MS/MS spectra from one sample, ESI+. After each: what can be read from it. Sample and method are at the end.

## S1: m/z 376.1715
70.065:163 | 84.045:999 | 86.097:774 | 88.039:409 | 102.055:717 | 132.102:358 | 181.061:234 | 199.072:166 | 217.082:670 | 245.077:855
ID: Tentatively Asp-Glu-Leu, CC(C)CC(NC(=O)C(CCC(=O)O)NC(=O)C(N)CC(=O)O)C(=O)O or a related isomer (C15H25N3O8, [M+H]+). Retention 124 s.
Peaks:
70.065 = C4H8N+
84.045 = C4H6NO+
86.097 = C5H12N+
88.039 = C3H6NO2+
102.055 = C4H8NO2+
132.102 = C6H14NO2+
181.061 = C8H9N2O3+ loss of C7H17NO5
199.072 = C8H11N2O4+ loss of C7H15NO4
217.082 = C8H13N2O5+ loss of C7H13NO3
245.077 = C9H13N2O6+ loss of C6H13NO2
Candidates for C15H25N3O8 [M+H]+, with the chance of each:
Asp-Glu-Ile, CCC(C)C(NC(=O)C(CCC(=O)O)NC(=O)C(N)CC(=O)O)C(=O)O, p=0.09
Asp-Glu-Leu, CC(C)CC(NC(=O)C(CCC(=O)O)NC(=O)C(N)CC(=O)O)C(=O)O, p=0.08
not listed, p=0.83

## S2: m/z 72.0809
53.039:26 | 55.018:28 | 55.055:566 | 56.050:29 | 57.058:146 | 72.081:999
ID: The ion is C4H10N+. Possibly formed in the source. Retention 125 s.
Peaks:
55.055 = C4H7+ loss of NH3
56.050 = C3H6N+ loss of CH4
72.081 = precursor

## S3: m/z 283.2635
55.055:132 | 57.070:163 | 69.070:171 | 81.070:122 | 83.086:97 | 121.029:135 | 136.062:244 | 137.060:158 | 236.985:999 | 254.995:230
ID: The ion is C18H35O2+. Some main peaks are unassigned, so the spectrum may be mixed. Retention 126 s.

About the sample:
Organism: Mus musculus
Mass spectrometer: Q Exactive
Sample metadata: time: 12 days post infection; treatment: uninfected control; method: reverse phase C8, positive ESI, Q Exactive Plus, ddMS2; material: colon contents
Study: Mice GIMap Large-Intestine Positive
